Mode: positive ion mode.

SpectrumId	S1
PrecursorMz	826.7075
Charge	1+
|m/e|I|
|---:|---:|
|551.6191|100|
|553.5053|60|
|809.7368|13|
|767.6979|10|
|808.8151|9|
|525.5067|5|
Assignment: Composition C49H96NO8+; not identified further. A better scan would help confirm this. RT 67.0 min.

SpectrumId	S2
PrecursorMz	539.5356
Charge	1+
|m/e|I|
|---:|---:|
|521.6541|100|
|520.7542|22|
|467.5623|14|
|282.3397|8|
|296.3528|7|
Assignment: Reads as inorganic or metal-containing ion. (p = 0.80). RT 66.8 min.

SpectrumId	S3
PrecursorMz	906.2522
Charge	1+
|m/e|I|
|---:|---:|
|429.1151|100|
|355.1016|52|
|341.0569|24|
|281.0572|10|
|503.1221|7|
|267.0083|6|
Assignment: Reads as siloxane background ion. A better scan would help confirm this. (p = 0.93). RT 66.4 min.

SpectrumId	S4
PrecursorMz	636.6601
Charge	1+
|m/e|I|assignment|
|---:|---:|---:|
|268.2990|100|C18H38N+|
|618.6523|53|C42H84NO+ (H2O lost)|
|368.3875|32|C24H50NO+|
|286.3096|18|C18H40NO+|
|619.6557|11||
|269.3022|8||
Assignment: [M+H]+ of C42H85NO2; a weak lead is N-[(2S,3R)-3-hydroxyoctadecan-2-yl]tetracosanamide, CCCCCCCCCCCCCCCCCCCCCCCC(=O)NC(C)C(O)CCCCCCCCCCCCCCC or something close to it. (p = 0.52). RT 67.0 min.
Structure candidates for C42H85NO2 [M+H]+, most likely first: N-[(2S,3R)-3-hydroxyoctadecan-2-yl]tetracosanamide, CCCCCCCCCCCCCCCCCCCCCCCC(=O)NC(C)C(O)CCCCCCCCCCCCCCC: 0.52; N-(1-hydroxyoctadecan-2-yl)tetracosanamide, CCCCCCCCCCCCCCCCCCCCCCCC(=O)NC(CO)CCCCCCCCCCCCCCCC: 0.05; not listed: 0.43

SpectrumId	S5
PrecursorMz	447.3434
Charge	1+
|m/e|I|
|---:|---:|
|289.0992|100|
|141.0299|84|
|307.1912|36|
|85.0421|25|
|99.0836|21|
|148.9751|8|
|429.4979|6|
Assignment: Tentative composition C28H47O4+. A better scan would help confirm this. Much of the strong signal is not assigned to this ion. RT 66.4 min.

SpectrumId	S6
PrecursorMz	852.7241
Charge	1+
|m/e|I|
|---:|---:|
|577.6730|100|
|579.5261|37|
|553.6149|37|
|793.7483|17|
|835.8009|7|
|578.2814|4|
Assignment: Tentative composition C51H98NO8+. A better scan would help confirm this. RT 67.0 min.

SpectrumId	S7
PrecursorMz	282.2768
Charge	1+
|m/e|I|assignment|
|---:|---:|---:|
|282.2780|100|C18H36NO+ (precursor)|
|247.2411|35|C18H31+ (H2O + NH3 lost)|
|265.2518|31|C18H33O+ (NH3 lost)|
|97.1006|13|C7H13+ (C11H23NO lost)|
|135.1164|11|C10H15+ (C8H21NO lost)|
|114.0908|10|C6H12NO+ (C12H24 lost)|
|149.1321|10|C11H17+ (C7H19NO lost)|
|111.1163|9|C8H15+ (C10H21NO lost)|
|128.1065|9|C7H14NO+ (C11H22 lost)|
|95.0850|8|C7H11+ (C11H25NO lost)|
|109.1007|8|C8H13+ (C10H23NO lost)|
|163.1477|7||
|121.1008|7|C9H13+ (C9H23NO lost)|
|142.1222|6|C8H16NO+ (C10H20 lost)|
|100.0751|5|C5H10NO+ (C13H26 lost)|
|111.0800|5|C7H11O+ (C11H25N lost)|
|156.1378|5|C9H18NO+ (C9H18 lost)|
|177.1631|5||
|125.0956|5|C8H13O+ (C10H23N lost)|
|139.1114|5|C9H15O+ (C9H21N lost)|
|123.1164|4|C9H15+ (C9H21NO lost)|
|170.1533|4|C10H20NO+ (C8H16 lost)|
|191.1788|4||
|153.1269|4|C10H17O+ (C8H19N lost)|
|97.0642|4|C6H9O+ (C12H27N lost)|
|184.1690|4|C11H22NO+ (C7H14 lost)|
|226.2157|3|C14H28NO+ (C4H8 lost)|
|198.1849|3|C12H24NO+ (C6H12 lost)|
|137.1321|3|C10H17+ (C8H19NO lost)|
|212.2001|3|C13H26NO+ (C5H10 lost)|
|125.1320|3|C9H17+ (C9H19NO lost)|
|151.1476|3|C11H19+ (C7H17NO lost)|
|107.0851|3|C8H11+ (C10H25NO lost)|
|165.1632|3|C12H21+ (C6H15NO lost)|
|167.1425|3|C11H19O+ (C7H17N lost)|
|181.1581|2|C12H21O+ (C6H15N lost)|
Assignment: Tentatively the lipid FA 18:1 amide (C18H35NO, [M+H]+). (p = 0.61). RT 66.4 min.

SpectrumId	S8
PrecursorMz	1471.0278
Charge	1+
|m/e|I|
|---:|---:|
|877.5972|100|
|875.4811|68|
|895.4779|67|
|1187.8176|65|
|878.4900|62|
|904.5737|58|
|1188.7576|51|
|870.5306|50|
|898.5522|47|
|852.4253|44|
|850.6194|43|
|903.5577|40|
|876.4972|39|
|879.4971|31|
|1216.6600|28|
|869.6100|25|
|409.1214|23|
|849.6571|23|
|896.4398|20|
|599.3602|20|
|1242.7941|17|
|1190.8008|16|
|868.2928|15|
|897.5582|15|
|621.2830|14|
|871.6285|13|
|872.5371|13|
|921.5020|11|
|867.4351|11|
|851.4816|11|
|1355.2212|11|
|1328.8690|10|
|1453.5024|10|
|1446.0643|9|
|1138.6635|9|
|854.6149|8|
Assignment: Tentative composition C81H150NO17P2+. Much of the strong signal is not assigned to this ion. RT 66.5 min.

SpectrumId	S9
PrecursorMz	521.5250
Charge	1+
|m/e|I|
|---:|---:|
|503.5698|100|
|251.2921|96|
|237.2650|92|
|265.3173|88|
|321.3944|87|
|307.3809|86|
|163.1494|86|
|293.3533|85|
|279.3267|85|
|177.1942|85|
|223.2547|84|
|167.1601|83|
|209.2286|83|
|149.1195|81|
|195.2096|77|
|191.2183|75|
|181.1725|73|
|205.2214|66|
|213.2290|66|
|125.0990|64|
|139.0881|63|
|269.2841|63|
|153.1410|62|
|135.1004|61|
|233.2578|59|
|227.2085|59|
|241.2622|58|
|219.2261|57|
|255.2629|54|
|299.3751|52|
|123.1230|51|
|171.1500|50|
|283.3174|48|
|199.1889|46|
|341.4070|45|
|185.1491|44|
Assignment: Reads as inorganic or metal-containing ion. A better scan would help confirm this. (p = 0.78). RT 66.7 min.

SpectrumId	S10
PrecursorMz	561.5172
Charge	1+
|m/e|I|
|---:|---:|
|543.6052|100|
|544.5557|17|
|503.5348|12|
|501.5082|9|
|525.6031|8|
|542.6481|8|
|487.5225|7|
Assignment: Reads as inorganic or metal-containing ion. (p = 0.65). RT 66.8 min.

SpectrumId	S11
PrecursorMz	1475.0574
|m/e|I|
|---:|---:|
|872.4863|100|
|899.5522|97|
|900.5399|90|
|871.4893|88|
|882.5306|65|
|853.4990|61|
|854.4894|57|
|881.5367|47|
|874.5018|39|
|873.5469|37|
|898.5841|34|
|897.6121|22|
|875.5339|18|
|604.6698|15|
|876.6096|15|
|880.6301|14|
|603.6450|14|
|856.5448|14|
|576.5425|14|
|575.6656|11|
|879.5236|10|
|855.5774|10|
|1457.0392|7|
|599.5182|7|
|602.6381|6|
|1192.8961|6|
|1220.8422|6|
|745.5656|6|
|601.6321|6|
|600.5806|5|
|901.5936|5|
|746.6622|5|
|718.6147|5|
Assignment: Tentative composition C81H154NO17P2+. Much of the strong signal is not assigned to this ion. RT 66.7 min.

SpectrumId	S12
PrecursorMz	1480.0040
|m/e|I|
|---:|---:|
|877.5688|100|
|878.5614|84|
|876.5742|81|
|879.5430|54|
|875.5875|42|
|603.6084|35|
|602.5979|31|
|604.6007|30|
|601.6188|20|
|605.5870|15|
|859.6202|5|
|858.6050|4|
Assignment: Tentative composition C81H148NaO17P2+. What was isolated is the M+2 isotope of that ion. RT 66.9 min.

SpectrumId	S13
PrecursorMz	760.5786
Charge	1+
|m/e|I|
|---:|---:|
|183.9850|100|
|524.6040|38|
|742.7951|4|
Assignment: Composition C42H83NO8P+; not identified further. A better scan would help confirm this. Much of the strong signal is not assigned to this ion. RT 66.5 min.

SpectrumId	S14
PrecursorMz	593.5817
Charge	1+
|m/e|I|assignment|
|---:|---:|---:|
|593.5833|100|C39H77O3+ (precursor)|
|95.0849|44|C7H11+|
|109.1007|35|C8H13+|
|239.2362|29|C16H31O+|
|97.1005|28|C7H13+|
|123.1164|23|C9H15+|
|297.2776|20|C19H37O2+|
|111.1163|17|C8H15+|
|310.3092|16||
|99.1163|13|C7H15+|
|137.1321|13|C10H17+|
|257.2466|11|C16H33O2+|
|113.1320|10|C8H17+|
|127.1477|7|C9H19+|
|327.3354|6||
|353.3404|6|C23H45O2+|
|125.1320|6|C9H17+|
|295.2982|6|C20H39O+|
|141.1632|6|C10H21+|
|267.2674|6|C18H35O+|
|151.1476|5|C11H19+|
|155.1788|4|C11H23+|
|221.2255|4|C16H29+|
|165.1630|4|C12H21+|
|576.6046|4||
|240.2401|4||
|325.3087|4|C21H41O2+|
|309.3257|4||
|169.1946|4|C12H25+|
|298.2810|3||
|399.9961|3||
|187.1687|3|C11H23O2+|
|96.0883|2||
|110.1041|2||
|183.2103|2|C13H27+|
|565.6075|2||
Assignment: Tentative composition C39H77O3+. A better scan would help confirm this. (p = 0.71). RT 66.9 min.

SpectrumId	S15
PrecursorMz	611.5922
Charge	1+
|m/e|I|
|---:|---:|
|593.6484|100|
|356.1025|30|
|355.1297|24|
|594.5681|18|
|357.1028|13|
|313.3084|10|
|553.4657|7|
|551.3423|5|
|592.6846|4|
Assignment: Tentative composition C39H79O4+. A better scan would help confirm this. RT 67.0 min.

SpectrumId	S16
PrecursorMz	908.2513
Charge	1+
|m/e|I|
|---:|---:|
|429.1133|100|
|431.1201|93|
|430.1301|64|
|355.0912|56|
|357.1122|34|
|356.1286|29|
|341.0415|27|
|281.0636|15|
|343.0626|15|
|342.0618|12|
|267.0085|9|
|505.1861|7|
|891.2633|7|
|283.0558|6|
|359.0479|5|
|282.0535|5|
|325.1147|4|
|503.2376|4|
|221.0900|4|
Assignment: Reads as siloxane background ion. A better scan would help confirm this. (p = 0.93). RT 66.5 min.

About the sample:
Sample origin: Homo sapiens
Mass spectrometer: LTQ Orbitrap Velos
Study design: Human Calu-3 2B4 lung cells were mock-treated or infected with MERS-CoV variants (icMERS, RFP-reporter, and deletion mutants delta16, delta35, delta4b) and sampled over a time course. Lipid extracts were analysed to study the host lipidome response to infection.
Sample: method: lipidomics, positive mode; time: 3 hours; material: Calu-3 2B4 cells; treatment: icMERS-CoV infection
Title: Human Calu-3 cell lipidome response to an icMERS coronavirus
